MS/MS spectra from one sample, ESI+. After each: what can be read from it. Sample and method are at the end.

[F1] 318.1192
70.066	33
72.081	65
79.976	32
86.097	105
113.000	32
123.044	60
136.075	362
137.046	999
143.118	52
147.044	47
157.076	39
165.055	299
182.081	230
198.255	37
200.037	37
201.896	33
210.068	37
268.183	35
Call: Ranked ion formulas (unconfirmed): C14H16N5O4+ 0.70; C14H24NO3S2+ 0.19. Top candidate: [M+H]+ of C14H15N5O4. Under C14H16N5O4+: assigned ions: 182.081 C9H12NO3+, 165.055 C9H9O3+, 147.044 C9H7O2+, 137.046 C5H5N4O+, 136.075 C8H10NO+, 123.044 C7H7O2+, 72.081 C4H10N+. Retention 1.2 min.

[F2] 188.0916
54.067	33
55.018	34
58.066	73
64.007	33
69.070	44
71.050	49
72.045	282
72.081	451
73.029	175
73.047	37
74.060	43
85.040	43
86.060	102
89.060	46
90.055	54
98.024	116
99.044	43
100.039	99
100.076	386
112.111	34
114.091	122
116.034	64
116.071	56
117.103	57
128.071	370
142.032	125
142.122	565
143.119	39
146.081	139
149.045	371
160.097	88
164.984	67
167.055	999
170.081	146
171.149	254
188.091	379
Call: Ion formula probably C8H14NO4+. Retention 1.2 min.

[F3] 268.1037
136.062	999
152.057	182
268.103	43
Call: Tentatively Adenosine, Nc1ncnc2c1ncn2C1OC(CO)C(O)C1O (C10H13N5O4, [M+H]+). Likely class: Purine nucleosides. Confidence 0.68. Retention 1.3 min.
Possible structures for C10H13N5O4 [M+H]+ (probability): Adenosine, Nc1ncnc2c1ncn2C1OC(CO)C(O)C1O (0.68) | other (0.32)
Peak formulas, by exact mass: 268.103: C10H14N5O4+ precursor | 152.057: C5H6N5O+ | 136.062: C5H6N5+

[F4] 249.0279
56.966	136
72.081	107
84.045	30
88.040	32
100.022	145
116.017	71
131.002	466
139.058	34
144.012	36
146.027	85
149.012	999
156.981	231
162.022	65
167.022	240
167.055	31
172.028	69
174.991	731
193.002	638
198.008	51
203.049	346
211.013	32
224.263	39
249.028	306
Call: Reads as metal adduct ion. Confidence 0.68. Retention 1.3 min.

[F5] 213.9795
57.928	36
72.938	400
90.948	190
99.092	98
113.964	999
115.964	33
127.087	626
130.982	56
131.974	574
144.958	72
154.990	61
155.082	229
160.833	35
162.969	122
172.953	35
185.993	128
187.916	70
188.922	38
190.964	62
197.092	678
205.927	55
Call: Reads as inorganic or metal-containing ion. Confidence 0.80. Retention 1.3 min.

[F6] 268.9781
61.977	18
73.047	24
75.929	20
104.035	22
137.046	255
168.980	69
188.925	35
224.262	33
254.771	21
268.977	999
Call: Not annotated. Retention 1.3 min.

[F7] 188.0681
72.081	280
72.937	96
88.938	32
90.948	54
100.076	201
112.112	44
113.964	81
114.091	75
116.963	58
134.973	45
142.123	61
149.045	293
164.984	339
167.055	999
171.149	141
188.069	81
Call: Reads as siloxane background ion. Confidence 0.95. Retention 1.4 min.

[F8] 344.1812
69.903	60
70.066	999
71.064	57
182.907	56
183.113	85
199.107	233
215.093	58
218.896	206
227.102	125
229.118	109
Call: [M+H]+ of C15H25N3O6; probably Pro-Glu-Val, CC(C)C(NC(=O)C(CCC(=O)O)NC(=O)C1CCCN1)C(=O)O or a near isomer. Confidence 0.75. Retention 1.5 min.
Possible structures for C15H25N3O6 [M+H]+ (probability): Pro-Glu-Val, CC(C)C(NC(=O)C(CCC(=O)O)NC(=O)C1CCCN1)C(=O)O (0.75) | other (0.25)
Peak formulas, by exact mass: 229.118: C10H17N2O4+ | 199.107: C9H15N2O3+ | 183.113: C9H15N2O2+ | 70.066: C4H8N+

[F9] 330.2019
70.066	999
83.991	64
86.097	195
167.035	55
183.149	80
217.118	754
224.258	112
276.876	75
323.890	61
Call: Tentatively Ile-Pro-Thr, CCC(C)C(N)C(=O)N1CCCC1C(=O)NC(C(=O)O)C(C)O or a related isomer (C15H27N3O5, [M+H]+). Likely class: Carboxylic acids and derivatives. Confidence 0.59. Retention 1.5 min.
Possible structures for C15H27N3O5 [M+H]+ (probability): Ile-Pro-Thr, CCC(C)C(N)C(=O)N1CCCC1C(=O)NC(C(=O)O)C(C)O (0.59) | Leu-Pro-Thr, CC(C)CC(N)C(=O)N1CCCC1C(=O)NC(C(=O)O)C(C)O (0.12) | other (0.29)
Peak formulas, by exact mass: 217.118: C9H17N2O4+ | 183.149: C10H19N2O+ | 167.035: C8H7O4+ | 86.097: C5H12N+ | 70.066: C4H8N+

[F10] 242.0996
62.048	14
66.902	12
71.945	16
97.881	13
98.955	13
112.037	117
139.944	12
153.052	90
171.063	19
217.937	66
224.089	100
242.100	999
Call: Likely pantothenic acid, CC(C)(CO)C(O)C(=O)NCCC(=O)O (C9H17NO5, [M+Na]+). Confidence 0.82. Retention 1.7 min.
Possible structures for C9H17NO5 [M+Na]+ (probability): pantothenic acid, CC(C)(CO)C(O)C(=O)NCCC(=O)O (0.82) | other (0.18)
Peak formulas, by exact mass: 242.100: C9H17NNaO5+ precursor | 224.089: C9H15NNaO4+ loss of H2O | 171.063: C6H12NaO4+ loss of C3H5NO | 153.052: C6H10NaO3+ loss of C3H7NO2 | 112.037: C3H7NNaO2+

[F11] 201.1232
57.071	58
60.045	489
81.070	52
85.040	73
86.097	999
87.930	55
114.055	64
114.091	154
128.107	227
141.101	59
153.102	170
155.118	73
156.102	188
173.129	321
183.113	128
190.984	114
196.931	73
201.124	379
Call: C9H17N2O3+; most likely C9H16N2O3 as [M+H]+. No structure assigned. Likely class: Carboxylic acids and derivatives. Confidence 0.88. Retention 1.8 min.
Possible structures (probability): CC(C)CC1N=C(O)C(CO)N=C1O as [M+H]+ (0.30) | Cyclo-(Ile-Ser), CCC(C)C1NC(=O)C(CO)NC1=O as [M+H]+ (0.14) | Serylleucine, CC(C)CC(NC(=O)C(N)CO)C(=O)O as [M+H-H2O]+ (0.05) | other (0.51)
Peak formulas, by exact mass: 201.124: C9H17N2O3+ precursor | 183.113: C9H15N2O2+ loss of H2O | 173.129: C8H17N2O2+ loss of CO | 156.102: C8H14NO2+ loss of CH3NO | 155.118: C8H15N2O+ loss of CH2O2 | 153.102: C8H13N2O+ loss of CH4O2 | 141.101: C7H13N2O+ loss of C2H4O2 | 128.107: C7H14NO+ loss of C2H3NO2 | 114.091: C6H12NO+ loss of C3H5NO2 | 114.055: C5H8NO2+ loss of C4H9NO | 86.097: C5H12N+ | 85.040: C3H5N2O+ | 81.070: C6H9+ | 60.045: C2H6NO+ | 57.071: C4H9+

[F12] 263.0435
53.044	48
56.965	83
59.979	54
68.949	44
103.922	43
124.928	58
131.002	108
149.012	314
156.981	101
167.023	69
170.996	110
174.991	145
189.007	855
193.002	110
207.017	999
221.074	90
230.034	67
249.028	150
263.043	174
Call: Reads as metal adduct ion. Confidence 0.85. Retention 1.9 min.

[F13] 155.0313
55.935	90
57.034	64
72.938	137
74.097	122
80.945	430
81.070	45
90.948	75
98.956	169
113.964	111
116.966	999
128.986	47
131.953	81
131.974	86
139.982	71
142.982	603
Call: Reads as inorganic or metal-containing ion. Confidence 0.80. Retention 2.0 min.

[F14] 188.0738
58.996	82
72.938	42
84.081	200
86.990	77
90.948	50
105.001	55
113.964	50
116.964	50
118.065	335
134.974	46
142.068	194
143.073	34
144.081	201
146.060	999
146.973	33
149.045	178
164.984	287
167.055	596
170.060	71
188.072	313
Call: Reads as siloxane background ion. This scan alone may not settle the call. Confidence 0.93. Retention 2.1 min.

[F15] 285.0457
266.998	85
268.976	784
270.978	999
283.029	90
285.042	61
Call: Reads as inorganic or metal-containing ion. Confidence 0.80. Retention 2.1 min.

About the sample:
Organism or sample type: Escherichia coli
Instrument: Q Exactive HF
Preparation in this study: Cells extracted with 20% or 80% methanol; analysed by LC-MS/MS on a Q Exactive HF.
Sample metadata: extract: 20% methanol; genotype: wild type; strain: BW25113
Dataset: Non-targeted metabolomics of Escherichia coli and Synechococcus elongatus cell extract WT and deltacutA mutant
